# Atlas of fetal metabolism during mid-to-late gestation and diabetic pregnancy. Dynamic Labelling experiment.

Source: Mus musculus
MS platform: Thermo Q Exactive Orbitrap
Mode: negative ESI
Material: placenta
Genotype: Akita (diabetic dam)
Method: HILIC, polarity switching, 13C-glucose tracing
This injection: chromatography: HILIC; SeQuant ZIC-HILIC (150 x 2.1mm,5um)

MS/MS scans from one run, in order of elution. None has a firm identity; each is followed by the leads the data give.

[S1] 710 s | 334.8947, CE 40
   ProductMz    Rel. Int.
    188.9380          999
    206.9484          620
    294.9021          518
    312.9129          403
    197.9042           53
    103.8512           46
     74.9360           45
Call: Reads as inorganic or metal-containing ion.

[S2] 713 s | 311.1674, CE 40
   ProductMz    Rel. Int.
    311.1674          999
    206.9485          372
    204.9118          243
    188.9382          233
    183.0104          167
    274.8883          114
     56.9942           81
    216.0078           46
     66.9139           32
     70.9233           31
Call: Ion C17H27O3S-, likely [M-H]- of C17H28O3S; structure open. The spectrum may be mixed.

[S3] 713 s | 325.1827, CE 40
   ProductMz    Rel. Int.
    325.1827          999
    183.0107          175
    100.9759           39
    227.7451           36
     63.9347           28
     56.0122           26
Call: Tentative composition C18H29O3S-.

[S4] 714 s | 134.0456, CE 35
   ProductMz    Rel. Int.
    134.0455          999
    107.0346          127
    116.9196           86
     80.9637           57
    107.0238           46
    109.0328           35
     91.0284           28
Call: Neutral losses: HCN to 107.0346. Low-mass fragments fit 107.0346 C3H7O4-.

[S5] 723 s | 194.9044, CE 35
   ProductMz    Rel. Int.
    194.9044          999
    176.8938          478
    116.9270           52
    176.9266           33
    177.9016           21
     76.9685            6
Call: Reads as inorganic or metal-containing ion.

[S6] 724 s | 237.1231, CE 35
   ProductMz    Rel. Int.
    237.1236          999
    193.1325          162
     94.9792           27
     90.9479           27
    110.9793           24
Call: Tentative composition C12H17N2O3-. This scan alone may not settle the call.

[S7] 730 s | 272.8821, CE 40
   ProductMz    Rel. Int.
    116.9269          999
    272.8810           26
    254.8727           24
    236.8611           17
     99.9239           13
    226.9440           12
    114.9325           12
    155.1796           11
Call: Reads as inorganic or metal-containing ion. This scan alone may not settle the call.

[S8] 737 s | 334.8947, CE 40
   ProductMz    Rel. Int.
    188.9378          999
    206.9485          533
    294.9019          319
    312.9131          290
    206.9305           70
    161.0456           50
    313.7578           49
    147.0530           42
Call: Reads as inorganic or metal-containing ion.

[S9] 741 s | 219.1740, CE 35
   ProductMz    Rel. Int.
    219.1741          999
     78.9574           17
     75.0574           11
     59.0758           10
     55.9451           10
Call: Tentative composition C15H23O-.

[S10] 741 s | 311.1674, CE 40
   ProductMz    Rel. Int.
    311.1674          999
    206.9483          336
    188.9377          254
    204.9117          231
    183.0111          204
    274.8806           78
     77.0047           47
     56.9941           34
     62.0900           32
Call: Ion C17H27O3S-, likely [M-H]- of C17H28O3S; structure open. The spectrum may be mixed.

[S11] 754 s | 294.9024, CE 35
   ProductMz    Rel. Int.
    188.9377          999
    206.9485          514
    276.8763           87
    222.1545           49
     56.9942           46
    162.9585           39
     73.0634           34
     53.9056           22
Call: Reads as inorganic or metal-containing ion.

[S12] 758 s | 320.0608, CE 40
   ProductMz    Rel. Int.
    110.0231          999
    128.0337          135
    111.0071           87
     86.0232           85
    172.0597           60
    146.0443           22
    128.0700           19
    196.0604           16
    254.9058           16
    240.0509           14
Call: Ion formula C11H14NO10-; adduct and structure open. Another ion of the same compound would help confirm this.

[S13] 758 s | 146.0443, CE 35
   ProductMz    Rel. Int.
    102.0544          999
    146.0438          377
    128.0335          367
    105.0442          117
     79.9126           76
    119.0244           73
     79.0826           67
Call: Neutral losses: H2O to 128.0335, CO2 to 102.0544. The spectrum may be mixed.

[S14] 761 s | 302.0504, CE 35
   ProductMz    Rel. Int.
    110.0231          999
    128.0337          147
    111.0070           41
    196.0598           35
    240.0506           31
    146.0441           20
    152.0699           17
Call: Ion formula C11H12NO9-; adduct and structure open. Another ion of the same compound would help confirm this.

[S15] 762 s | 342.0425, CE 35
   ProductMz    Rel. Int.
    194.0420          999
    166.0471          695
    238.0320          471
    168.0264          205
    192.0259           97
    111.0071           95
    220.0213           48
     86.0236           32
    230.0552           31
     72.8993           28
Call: Ion formula C11H13NNaO10-; adduct and structure open. Another ion of the same compound would help confirm this.
